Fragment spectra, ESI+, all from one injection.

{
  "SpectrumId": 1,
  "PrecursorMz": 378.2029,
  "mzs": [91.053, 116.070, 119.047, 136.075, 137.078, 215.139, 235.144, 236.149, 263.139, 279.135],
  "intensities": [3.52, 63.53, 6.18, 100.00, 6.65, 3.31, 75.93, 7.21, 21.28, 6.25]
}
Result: Tentatively Tyr-Val-Pro, CC(C)C(NC(=O)C(N)Cc1ccc(O)cc1)C(=O)N1CCCC1C(=O)O or a related isomer (C19H27N3O5, [M+H]+). Retention time: 1.4 min.
Structure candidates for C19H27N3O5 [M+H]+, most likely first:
- Val-Tyr-Pro, CC(C)C(N)C(=O)NC(Cc1ccc(O)cc1)C(=O)N1CCCC1C(=O)O (27%)
- Tyr-Val-Pro, CC(C)C(NC(=O)C(N)Cc1ccc(O)cc1)C(=O)N1CCCC1C(=O)O (20%)
- something else (53%)

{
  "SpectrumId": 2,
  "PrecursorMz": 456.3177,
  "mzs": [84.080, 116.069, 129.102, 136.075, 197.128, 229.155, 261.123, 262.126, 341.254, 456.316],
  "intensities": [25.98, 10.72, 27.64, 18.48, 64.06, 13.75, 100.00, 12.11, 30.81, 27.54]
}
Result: Ion C22H42N5O5+, likely [M+H]+ of C22H41N5O5; structure open. Retention time: 1.5 min.

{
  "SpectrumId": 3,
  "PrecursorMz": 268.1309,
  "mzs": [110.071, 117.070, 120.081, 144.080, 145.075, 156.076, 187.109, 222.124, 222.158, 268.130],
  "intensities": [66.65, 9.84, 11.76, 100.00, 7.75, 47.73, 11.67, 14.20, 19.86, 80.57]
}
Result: Neutral losses: CH2O2 to 222.124. Ion C12H18N3O4+, likely [M+H]+ of C12H17N3O4; structure open. This scan alone may not settle the call. Retention time: 1.4 min.

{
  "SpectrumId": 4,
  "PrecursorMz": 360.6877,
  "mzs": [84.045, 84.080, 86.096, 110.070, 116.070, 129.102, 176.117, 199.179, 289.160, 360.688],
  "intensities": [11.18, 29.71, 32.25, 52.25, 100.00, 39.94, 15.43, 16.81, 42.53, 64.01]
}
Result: Low-mass fragments fit 116.070 C5H10NO2+, 86.096 C5H12N+, 84.080 C5H10N+, 84.045 C4H6NO+. Commonly read as 86.096 (leucine or isoleucine immonium), 84.080 (lysine or pipecolate immonium), though other structures fit. No formula scored well. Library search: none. Retention time: 1.2 min.

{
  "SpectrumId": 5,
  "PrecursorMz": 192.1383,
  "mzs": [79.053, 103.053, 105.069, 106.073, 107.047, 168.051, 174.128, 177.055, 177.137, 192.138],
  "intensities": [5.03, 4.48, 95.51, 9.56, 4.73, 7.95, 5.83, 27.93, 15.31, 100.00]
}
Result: Ion formula C12H18NO+; adduct and structure open. This scan alone may not settle the call. Retention time: 1.3 min.

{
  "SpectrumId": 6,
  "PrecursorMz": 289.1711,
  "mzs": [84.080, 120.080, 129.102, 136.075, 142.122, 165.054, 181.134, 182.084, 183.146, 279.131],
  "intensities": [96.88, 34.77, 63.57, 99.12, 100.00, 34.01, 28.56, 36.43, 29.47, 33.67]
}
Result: Low-mass fragments fit 84.080 C5H10N+. Commonly read as 84.080 (lysine or pipecolate immonium), though other structures fit. No formula scored well. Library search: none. Retention time: 1.4 min.

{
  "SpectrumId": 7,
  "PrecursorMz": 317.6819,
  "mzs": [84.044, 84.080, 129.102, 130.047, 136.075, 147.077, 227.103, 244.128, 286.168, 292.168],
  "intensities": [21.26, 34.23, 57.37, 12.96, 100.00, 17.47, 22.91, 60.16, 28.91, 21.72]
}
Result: Low-mass fragments fit 84.080 C5H10N+. Commonly read as 84.080 (lysine or pipecolate immonium), though other structures fit. No formula scored well. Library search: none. Retention time: 1.4 min.

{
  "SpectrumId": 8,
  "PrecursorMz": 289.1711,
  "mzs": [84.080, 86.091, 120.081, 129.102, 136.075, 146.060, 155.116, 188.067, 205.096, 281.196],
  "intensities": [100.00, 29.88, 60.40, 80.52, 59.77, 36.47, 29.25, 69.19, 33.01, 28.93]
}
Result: Neutral losses: C8H13NO5 to 86.091. Low-mass fragments fit 120.081 C8H10N+, 84.080 C5H10N+. Commonly read as 120.081 (phenylalanine immonium), 84.080 (lysine or pipecolate immonium), though other structures fit. No formula scored well. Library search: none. Retention time: 1.2 min.

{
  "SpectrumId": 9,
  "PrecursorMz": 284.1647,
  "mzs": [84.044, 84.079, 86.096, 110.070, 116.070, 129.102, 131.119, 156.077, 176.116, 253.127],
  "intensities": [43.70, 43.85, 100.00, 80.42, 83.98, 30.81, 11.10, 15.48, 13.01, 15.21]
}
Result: Low-mass fragments fit 131.119 C6H15N2O+, 116.070 C5H10NO2+, 86.096 C5H12N+, 84.079 C5H10N+, 84.044 C4H6NO+. Commonly read as 86.096 (leucine or isoleucine immonium), 84.079 (lysine or pipecolate immonium), 84.044 (glutamate or glutamine fragment), though other structures fit. Formula candidates: C10H26N3O4S+ (80% of fragment height). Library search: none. Retention time: 1.3 min.

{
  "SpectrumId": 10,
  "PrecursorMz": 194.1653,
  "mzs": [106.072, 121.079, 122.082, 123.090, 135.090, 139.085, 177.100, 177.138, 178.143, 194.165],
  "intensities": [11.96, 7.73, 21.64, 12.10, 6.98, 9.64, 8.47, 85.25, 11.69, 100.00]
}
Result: Neutral losses: NH3 to 177.138. Ion C11H20N3+, likely [M+H]+ of C11H19N3; structure open. This scan alone may not settle the call. Retention time: 1.3 min.

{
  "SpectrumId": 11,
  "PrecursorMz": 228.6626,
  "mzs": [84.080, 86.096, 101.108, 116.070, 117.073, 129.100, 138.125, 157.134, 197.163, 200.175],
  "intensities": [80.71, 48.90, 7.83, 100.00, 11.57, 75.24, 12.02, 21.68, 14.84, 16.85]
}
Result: No formula scored well. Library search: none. Retention time: 1.5 min.

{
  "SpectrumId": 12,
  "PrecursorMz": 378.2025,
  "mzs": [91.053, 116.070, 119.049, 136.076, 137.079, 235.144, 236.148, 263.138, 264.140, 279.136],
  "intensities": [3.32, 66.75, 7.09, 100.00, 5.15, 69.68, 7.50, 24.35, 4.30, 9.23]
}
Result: Tentatively Tyr-Val-Pro, CC(C)C(NC(=O)C(N)Cc1ccc(O)cc1)C(=O)N1CCCC1C(=O)O or a related isomer (C19H27N3O5, [M+H]+). Likely class: Carboxylic acids and derivatives. Retention time: 1.4 min.
Structure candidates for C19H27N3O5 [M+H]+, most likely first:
- Val-Tyr-Pro, CC(C)C(N)C(=O)NC(Cc1ccc(O)cc1)C(=O)N1CCCC1C(=O)O (27%)
- Tyr-Val-Pro, CC(C)C(NC(=O)C(N)Cc1ccc(O)cc1)C(=O)N1CCCC1C(=O)O (20%)
- something else (53%)

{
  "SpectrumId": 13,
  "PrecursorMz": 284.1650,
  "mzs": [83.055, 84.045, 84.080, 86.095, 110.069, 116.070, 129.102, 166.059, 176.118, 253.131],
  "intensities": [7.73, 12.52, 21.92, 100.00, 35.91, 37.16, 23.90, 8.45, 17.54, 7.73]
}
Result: Low-mass fragments fit 116.070 C5H10NO2+, 86.095 C5H12N+, 84.080 C5H10N+, 84.045 C4H6NO+. Commonly read as 86.095 (leucine or isoleucine immonium), 84.080 (lysine or pipecolate immonium), though other structures fit. No formula scored well. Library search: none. Retention time: 1.2 min.

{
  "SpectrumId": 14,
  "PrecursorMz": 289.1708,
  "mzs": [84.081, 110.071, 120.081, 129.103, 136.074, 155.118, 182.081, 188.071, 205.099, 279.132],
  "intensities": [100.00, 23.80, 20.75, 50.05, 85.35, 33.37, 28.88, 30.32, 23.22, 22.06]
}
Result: Low-mass fragments fit 129.103 C6H13N2O+, 120.081 C8H10N+, 84.081 C5H10N+. Commonly read as 120.081 (phenylalanine immonium), 84.081 (lysine or pipecolate immonium), though other structures fit. No formula scored well. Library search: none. Retention time: 1.3 min.

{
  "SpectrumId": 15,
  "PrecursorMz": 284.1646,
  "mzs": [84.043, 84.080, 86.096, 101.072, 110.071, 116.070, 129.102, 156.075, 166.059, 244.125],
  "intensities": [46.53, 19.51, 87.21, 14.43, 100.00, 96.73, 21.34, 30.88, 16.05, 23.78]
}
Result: Low-mass fragments fit 116.070 C5H10NO2+, 101.072 C4H9N2O+, 86.096 C5H12N+, 84.080 C5H10N+. Commonly read as 86.096 (leucine or isoleucine immonium), 84.080 (lysine or pipecolate immonium), though other structures fit. No formula scored well. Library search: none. Retention time: 1.2 min.

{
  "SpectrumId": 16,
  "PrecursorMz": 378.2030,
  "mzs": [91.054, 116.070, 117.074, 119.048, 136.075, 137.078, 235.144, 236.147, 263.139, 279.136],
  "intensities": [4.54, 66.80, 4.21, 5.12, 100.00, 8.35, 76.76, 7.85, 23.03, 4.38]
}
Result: Tentatively Tyr-Val-Pro, CC(C)C(NC(=O)C(N)Cc1ccc(O)cc1)C(=O)N1CCCC1C(=O)O or a related isomer (C19H27N3O5, [M+H]+). Retention time: 1.4 min.
Structure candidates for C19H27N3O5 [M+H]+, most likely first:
- Val-Tyr-Pro, CC(C)C(N)C(=O)NC(Cc1ccc(O)cc1)C(=O)N1CCCC1C(=O)O (27%)
- Tyr-Val-Pro, CC(C)C(NC(=O)C(N)Cc1ccc(O)cc1)C(=O)N1CCCC1C(=O)O (20%)
- something else (53%)

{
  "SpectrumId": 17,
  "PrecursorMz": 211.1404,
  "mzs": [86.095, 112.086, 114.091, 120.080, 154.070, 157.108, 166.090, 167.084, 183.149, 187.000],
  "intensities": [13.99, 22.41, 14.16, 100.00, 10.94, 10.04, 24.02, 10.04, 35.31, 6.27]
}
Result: Neutral losses: 3 H2O to 157.108. Low-mass fragments fit 86.095 C5H12N+. No formula scored well. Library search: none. Retention time: 1.2 min.

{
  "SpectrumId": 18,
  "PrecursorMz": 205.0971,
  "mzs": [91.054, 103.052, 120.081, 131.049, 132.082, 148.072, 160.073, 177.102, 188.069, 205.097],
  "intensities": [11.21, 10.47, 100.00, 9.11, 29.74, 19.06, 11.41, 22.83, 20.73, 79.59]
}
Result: Neutral losses: NH3 to 188.069, CO to 177.102. Tentatively O=C1CNC(=O)C(Cc2ccccc2)N1 or a related isomer (C11H12N2O2, [M+H]+). Retention time: 1.3 min.
Structure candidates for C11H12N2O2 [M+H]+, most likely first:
- O=C1CNC(=O)C(Cc2ccccc2)N1 (54%)
- something else (46%)

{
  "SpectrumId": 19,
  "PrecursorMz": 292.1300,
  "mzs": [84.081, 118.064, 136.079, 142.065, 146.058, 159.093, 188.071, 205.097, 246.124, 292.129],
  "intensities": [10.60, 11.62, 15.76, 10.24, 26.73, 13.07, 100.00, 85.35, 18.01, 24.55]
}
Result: Neutral losses: CH2O2 to 246.124. [M+H]+ of C14H17N3O4; probably NC(CO)C(=O)NC(Cc1c[nH]c2ccccc12)C(=O)O or a near isomer. Retention time: 1.3 min.
Structure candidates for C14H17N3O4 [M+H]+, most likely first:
- NC(CO)C(=O)NC(Cc1c[nH]c2ccccc12)C(=O)O (70%)
- something else (30%)

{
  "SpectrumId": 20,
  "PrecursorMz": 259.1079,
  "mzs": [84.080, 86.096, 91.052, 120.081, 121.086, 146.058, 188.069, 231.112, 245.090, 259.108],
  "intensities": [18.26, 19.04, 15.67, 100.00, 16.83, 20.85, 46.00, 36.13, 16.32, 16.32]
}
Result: Neutral losses: CO to 231.112. Ion formula probably C14H15N2O3+. Retention time: 1.2 min.

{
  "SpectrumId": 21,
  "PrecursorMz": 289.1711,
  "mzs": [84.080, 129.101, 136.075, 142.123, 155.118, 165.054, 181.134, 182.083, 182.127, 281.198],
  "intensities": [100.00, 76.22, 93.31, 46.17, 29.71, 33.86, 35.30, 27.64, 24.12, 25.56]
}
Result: Low-mass fragments fit 84.080 C5H10N+. Commonly read as 84.080 (lysine or pipecolate immonium), though other structures fit. No formula scored well. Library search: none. Retention time: 1.4 min.

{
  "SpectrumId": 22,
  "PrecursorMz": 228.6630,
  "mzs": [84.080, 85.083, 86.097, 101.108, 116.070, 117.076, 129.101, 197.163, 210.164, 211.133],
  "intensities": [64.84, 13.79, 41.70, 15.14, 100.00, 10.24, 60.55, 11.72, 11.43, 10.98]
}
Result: No formula scored well. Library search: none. Retention time: 1.5 min.

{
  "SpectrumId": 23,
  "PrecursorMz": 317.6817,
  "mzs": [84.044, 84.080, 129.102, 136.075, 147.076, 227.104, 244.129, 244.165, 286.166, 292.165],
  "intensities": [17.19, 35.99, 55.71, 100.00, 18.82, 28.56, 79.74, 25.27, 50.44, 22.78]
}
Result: Low-mass fragments fit 84.080 C5H10N+. Commonly read as 84.080 (lysine or pipecolate immonium), though other structures fit. No formula scored well. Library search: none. Retention time: 1.4 min.

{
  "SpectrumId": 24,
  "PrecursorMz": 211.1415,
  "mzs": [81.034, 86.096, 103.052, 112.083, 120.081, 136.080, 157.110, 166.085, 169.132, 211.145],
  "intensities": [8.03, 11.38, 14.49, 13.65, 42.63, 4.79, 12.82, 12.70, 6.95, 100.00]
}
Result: Neutral losses: 3 H2O to 157.110. Low-mass fragments fit 86.096 C5H12N+. Commonly read as 86.096 (leucine or isoleucine immonium), though other structures fit. No formula scored well. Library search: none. Retention time: 1.2 min.

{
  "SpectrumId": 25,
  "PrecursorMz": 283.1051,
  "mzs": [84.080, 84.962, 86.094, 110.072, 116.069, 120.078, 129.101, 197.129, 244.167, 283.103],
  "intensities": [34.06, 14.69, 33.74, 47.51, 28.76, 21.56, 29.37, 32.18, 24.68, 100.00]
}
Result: Ion formula probably C14H16N2NaO3+. Another ion of the same compound would help confirm this. Retention time: 1.5 min.

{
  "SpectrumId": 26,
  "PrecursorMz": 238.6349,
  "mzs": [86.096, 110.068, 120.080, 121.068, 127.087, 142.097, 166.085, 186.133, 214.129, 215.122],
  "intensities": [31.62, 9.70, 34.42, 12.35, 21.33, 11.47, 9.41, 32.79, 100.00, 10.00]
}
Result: No formula scored well. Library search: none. Retention time: 1.4 min.

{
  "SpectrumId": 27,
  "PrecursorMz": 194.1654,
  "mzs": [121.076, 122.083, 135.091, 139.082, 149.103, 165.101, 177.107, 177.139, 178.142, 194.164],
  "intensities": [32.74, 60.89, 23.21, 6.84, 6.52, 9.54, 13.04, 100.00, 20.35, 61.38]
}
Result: Neutral losses: NH3 to 177.139, C3H9N to 135.091. Ion C11H20N3+, likely [M+H]+ of C11H19N3; structure open. Retention time: 1.3 min.

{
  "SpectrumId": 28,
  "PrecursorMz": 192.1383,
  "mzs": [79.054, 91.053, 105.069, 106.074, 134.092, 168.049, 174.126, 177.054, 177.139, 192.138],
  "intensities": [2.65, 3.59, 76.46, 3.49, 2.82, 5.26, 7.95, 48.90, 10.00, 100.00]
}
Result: Neutral losses: H2O to 174.126. Ion formula probably C12H18NO+. Retention time: 1.4 min.
Structure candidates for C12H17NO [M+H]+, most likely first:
- 1-(2-phenylethyl)pyrrolidin-3-ol, OC1CCN(CCc2ccccc2)C1 (in silico) (6%)
- 1-(2-phenylethylamino)butan-2-one, CCC(=O)CNCCc1ccccc1 (4%)
- something else (90%)

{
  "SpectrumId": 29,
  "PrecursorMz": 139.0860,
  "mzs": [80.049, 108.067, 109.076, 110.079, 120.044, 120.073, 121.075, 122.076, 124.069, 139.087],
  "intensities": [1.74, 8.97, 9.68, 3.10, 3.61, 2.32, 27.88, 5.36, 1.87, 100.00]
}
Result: Neutral losses: H2O to 121.075, CH2O to 109.076. Ion C7H11N2O+, likely [M+H]+ of C7H10N2O; structure open. This scan alone may not settle the call. Retention time: 1.2 min.
Structure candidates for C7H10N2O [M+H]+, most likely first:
- 2-(3-methylpyrazin-2-yl)ethanol, Cc1nccnc1CCO (27%)
- 2-(6-methylpyrazin-2-yl)ethanol, Cc1cncc(CCO)n1 (19%)
- 2-(5-methylpyrazin-2-yl)ethanol, Cc1cnc(CCO)cn1 (4%)
- 3-(2-methyl-1H-imidazol-5-yl)prop-2-en-1-ol, Cc1ncc(C=CCO)[nH]1 (3%)
- something else (47%)

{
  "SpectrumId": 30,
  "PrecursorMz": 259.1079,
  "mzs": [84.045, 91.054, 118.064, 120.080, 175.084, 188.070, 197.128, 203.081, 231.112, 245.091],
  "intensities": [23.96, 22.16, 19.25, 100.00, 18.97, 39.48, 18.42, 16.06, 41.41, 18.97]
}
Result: Neutral losses: CO to 231.112. Ion formula probably C14H15N2O3+. Retention time: 1.2 min.

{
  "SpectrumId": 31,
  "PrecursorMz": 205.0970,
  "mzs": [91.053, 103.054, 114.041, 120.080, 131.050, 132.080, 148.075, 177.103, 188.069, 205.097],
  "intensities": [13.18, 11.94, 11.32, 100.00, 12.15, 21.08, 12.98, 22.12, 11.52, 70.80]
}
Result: Neutral losses: NH3 to 188.069. Tentatively O=C1CNC(=O)C(Cc2ccccc2)N1 or a related isomer (C11H12N2O2, [M+H]+). Retention time: 1.3 min.
Structure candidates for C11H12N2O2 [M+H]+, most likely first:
- O=C1CNC(=O)C(Cc2ccccc2)N1 (53%)
- something else (47%)

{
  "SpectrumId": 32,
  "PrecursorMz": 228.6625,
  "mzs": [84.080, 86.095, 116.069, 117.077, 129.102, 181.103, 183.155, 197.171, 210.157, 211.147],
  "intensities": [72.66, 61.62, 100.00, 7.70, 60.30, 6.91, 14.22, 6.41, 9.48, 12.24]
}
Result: No formula scored well. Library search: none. Retention time: 1.5 min.

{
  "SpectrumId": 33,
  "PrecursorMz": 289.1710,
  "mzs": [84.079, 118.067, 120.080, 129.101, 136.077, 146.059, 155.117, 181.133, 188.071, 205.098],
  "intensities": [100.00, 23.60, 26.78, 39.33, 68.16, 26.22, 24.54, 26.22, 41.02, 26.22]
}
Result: Low-mass fragments fit 84.079 C5H10N+. Commonly read as 84.079 (lysine or pipecolate immonium), though other structures fit. No formula scored well. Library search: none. Retention time: 1.3 min.

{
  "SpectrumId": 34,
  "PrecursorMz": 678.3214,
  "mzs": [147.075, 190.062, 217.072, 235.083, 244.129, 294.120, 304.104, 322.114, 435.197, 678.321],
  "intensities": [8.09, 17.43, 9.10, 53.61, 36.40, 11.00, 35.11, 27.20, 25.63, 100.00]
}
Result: Ion formula probably C29H44N9O10+. Retention time: 1.4 min.

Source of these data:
Organism: Escherichia coli
MS platform: maXis 4G
Preparation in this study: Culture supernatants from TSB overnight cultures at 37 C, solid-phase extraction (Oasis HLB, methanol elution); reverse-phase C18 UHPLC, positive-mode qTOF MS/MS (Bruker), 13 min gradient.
Material: culture supernatant
Extract: solid-phase extraction, methanol eluate
Medium: tryptic soy broth
Project: AMG Bloom Attack
